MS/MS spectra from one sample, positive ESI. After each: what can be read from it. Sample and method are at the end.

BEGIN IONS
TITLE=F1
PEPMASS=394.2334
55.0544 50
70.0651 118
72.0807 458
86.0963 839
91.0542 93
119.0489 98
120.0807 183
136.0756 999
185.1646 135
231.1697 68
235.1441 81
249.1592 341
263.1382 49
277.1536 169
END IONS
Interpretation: Ion C20H32N3O5+, likely [M+H]+ of C20H31N3O5; structure open. tR 4.0 min.
Peak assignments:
  55.0544: C4H7+
  70.0651: C4H8N+
  72.0807: C4H10N+
  86.0963: C5H12N+
  91.0542: C7H7+
  119.0489: C8H7O+
  120.0807: C8H10N+
  136.0756: C8H10NO+
  185.1646: C10H21N2O+
  231.1697: C11H23N2O3+
  235.1441: C13H19N2O2+
  249.1592: C14H21N2O2+
  263.1382: C14H19N2O3+
  277.1536: C15H21N2O3+
Structure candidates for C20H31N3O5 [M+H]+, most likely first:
  Tyr-Val-Leu, CC(C)CC(NC(=O)C(NC(=O)C(N)Cc1ccc(O)cc1)C(C)C)C(=O)O: 0.07
  Val-Tyr-Ile, CCC(C)C(NC(=O)C(Cc1ccc(O)cc1)NC(=O)C(N)C(C)C)C(=O)O: 0.03
  not listed: 0.90

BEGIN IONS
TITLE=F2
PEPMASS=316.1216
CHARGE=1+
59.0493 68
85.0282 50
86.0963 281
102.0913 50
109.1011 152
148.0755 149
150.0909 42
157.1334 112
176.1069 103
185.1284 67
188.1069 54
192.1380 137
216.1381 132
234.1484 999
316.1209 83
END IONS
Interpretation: Ion formula probably C14H22NO5S+. The call may need more than this one scan. tR 4.0 min.
Peak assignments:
  59.0493: C3H7O+
  85.0282: C4H5O2+
  86.0963: C5H12N+
  102.0913: C5H12NO+
  109.1011: C8H13+
  148.0755: C9H10NO+
  150.0909: C9H12NO+
  176.1069: C11H14NO+
  188.1069: C12H14NO+
  192.1380: C12H18NO+
  216.1381: C14H18NO+
  234.1484: C14H20NO2+
  316.1209: precursor
Structure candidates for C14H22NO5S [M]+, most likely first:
  CSCc1ccc(C(=O)OC(CC(=O)O)C[N+](C)(C)C)o1 (in silico): 0.10
  not listed: 0.90

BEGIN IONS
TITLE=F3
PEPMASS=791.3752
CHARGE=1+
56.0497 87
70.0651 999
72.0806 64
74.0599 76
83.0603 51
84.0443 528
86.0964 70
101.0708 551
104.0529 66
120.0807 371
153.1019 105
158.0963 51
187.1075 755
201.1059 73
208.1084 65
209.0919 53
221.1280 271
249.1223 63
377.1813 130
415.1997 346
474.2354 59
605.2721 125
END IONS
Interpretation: Fragments with one fitting formula: 158.0963 C11H12N+, 120.0807 C8H10N+, 101.0708 C4H9N2O+, 86.0964 C5H12N+, 84.0443 C4H6NO+, 83.0603 C4H7N2+, 74.0599 C3H8NO+, 72.0806 C4H10N+, 70.0651 C4H8N+, 56.0497 C3H6N+. Often a marker: 120.0807 (phenylalanine immonium), 84.0443 (glutamate or glutamine fragment), 70.0651 (proline immonium); isomers are possible. tR 4.0 min.

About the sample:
Organism or sample type: Mus musculus
Acquired on: Q Exactive
Study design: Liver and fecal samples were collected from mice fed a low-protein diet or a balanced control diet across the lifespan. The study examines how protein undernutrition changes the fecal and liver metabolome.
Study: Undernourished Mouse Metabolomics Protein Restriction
